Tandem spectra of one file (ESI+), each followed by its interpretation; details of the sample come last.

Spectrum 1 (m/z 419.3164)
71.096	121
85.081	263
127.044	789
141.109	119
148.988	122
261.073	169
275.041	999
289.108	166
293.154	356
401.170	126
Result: Ion formula C26H43O4+; adduct and structure open. A better scan would help confirm this. Some main peaks are unassigned, so the spectrum may be mixed. Retention time: 798 s.

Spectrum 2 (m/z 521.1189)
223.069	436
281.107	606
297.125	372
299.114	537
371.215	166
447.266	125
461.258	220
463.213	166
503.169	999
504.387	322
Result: Reads as siloxane background ion. A better scan would help confirm this. Confidence 0.93. Retention time: 735 s.

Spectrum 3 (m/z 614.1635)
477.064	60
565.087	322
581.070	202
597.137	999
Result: Reads as siloxane background ion. A better scan would help confirm this. Confidence 0.93. Retention time: 837 s.

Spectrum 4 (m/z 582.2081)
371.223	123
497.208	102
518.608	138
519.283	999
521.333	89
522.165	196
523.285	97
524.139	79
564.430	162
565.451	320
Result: Reads as siloxane background ion. A better scan would help confirm this. Confidence 0.93. Retention time: 729 s.

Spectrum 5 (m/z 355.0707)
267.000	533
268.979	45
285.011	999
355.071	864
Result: Reads as siloxane background ion. Confidence 0.95. Retention time: 780 s.

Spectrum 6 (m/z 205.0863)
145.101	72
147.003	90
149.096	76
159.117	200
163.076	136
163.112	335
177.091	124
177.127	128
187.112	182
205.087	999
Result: Ion formula probably C12H13O3+. Retention time: 795 s.

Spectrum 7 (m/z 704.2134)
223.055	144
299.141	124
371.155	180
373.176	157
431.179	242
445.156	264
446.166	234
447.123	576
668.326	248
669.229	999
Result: Reads as siloxane background ion. A better scan would help confirm this. Confidence 0.93. Retention time: 713 s.

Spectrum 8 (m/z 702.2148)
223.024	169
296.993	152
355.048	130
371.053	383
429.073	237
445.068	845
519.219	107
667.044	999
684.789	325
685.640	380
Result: Reads as siloxane background ion. A better scan would help confirm this. Confidence 0.93. Retention time: 723 s.

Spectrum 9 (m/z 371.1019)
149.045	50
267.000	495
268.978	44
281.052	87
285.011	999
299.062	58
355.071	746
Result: Reads as siloxane background ion. A better scan would help confirm this. Confidence 0.93. Retention time: 825 s.

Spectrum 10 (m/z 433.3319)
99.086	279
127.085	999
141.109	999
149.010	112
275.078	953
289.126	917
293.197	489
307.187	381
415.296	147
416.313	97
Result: Ion formula probably C27H45O4+. A better scan would help confirm this. Some main peaks are unassigned, so the spectrum may be mixed. Retention time: 835 s.

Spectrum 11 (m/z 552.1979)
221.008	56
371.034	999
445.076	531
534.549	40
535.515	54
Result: Reads as siloxane background ion. A better scan would help confirm this. Confidence 0.93. Retention time: 837 s.

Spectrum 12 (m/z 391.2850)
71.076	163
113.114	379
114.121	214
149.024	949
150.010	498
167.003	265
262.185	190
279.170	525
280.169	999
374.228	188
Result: Ion formula probably C24H39O4+. Retention time: 726 s.

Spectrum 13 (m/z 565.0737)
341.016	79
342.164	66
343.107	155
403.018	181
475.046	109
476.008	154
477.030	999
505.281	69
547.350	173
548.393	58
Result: Reads as siloxane background ion. A better scan would help confirm this. Confidence 0.93. Retention time: 841 s.

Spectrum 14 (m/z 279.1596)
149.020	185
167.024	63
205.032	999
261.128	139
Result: Ion formula C16H23O4+; adduct and structure open. A better scan would help confirm this. Some main peaks are unassigned, so the spectrum may be mixed. Retention time: 840 s.

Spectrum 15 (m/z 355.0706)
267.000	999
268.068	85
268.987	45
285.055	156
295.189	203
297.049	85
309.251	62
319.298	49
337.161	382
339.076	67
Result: Reads as siloxane background ion. A better scan would help confirm this. Confidence 0.93. Retention time: 832 s.

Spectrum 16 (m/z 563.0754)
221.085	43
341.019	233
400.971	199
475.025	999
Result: Reads as siloxane background ion. A better scan would help confirm this. Confidence 0.93. Retention time: 838 s.

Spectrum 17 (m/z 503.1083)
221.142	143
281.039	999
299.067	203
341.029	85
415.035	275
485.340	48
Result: Reads as siloxane background ion. A better scan would help confirm this. Confidence 0.93. Retention time: 823 s.

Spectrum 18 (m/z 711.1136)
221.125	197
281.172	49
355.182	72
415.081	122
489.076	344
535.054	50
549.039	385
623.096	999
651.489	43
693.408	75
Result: Reads as siloxane background ion. A better scan would help confirm this. Confidence 0.93. Retention time: 813 s.

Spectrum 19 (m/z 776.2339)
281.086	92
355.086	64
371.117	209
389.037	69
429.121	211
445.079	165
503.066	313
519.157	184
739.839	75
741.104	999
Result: Reads as siloxane background ion. A better scan would help confirm this. Confidence 0.93. Retention time: 833 s.

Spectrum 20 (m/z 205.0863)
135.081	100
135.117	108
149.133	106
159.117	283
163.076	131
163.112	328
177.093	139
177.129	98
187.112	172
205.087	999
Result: Ion formula probably C12H13O3+. A better scan would help confirm this. Retention time: 764 s.

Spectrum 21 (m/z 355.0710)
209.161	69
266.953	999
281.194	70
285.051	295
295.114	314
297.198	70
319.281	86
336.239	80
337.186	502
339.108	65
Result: Reads as siloxane background ion. A better scan would help confirm this. Confidence 0.93. Retention time: 720 s.

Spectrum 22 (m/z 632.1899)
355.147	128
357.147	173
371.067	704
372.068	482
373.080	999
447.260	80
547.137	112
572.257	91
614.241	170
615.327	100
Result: Reads as siloxane background ion. A better scan would help confirm this. Confidence 0.93. Retention time: 790 s.

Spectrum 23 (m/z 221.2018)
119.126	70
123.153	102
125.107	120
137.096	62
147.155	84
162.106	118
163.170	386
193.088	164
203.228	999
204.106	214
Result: Ion formula probably C14H25N2+. A better scan would help confirm this. Retention time: 775 s.

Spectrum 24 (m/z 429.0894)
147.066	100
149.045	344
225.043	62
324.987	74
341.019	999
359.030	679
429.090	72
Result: Reads as siloxane background ion. Confidence 0.95. Retention time: 822 s.

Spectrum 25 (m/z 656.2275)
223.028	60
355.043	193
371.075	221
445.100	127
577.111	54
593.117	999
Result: Reads as siloxane background ion. A better scan would help confirm this. Confidence 0.93. Retention time: 842 s.

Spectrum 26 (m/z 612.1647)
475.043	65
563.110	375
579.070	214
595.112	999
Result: Reads as siloxane background ion. A better scan would help confirm this. Confidence 0.93. Retention time: 834 s.

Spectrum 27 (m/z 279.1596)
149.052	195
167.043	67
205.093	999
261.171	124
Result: Ion formula probably C16H23O4+. Some main peaks are unassigned, so the spectrum may be mixed. Retention time: 738 s.

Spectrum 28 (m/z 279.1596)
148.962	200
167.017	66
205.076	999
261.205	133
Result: Ion formula C16H23O4+; adduct and structure open. A better scan would help confirm this. Some main peaks are unassigned, so the spectrum may be mixed. Retention time: 792 s.

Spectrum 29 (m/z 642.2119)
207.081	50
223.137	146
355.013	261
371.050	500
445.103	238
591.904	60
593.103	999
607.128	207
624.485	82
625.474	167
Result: Reads as siloxane background ion. A better scan would help confirm this. Confidence 0.93. Retention time: 787 s.

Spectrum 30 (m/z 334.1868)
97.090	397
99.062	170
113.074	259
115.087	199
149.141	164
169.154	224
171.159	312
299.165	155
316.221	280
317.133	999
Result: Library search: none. Formula: undetermined. Small ions: 171.159 C8H19N4+, 149.141 C5H17N4O+, 115.087 C5H11N2O+. Retention time: 770 s.

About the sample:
MS platform: LTQ Velos ETD
Run type: blank
Method: lipidomics LC-MS/MS positive mode
Dataset: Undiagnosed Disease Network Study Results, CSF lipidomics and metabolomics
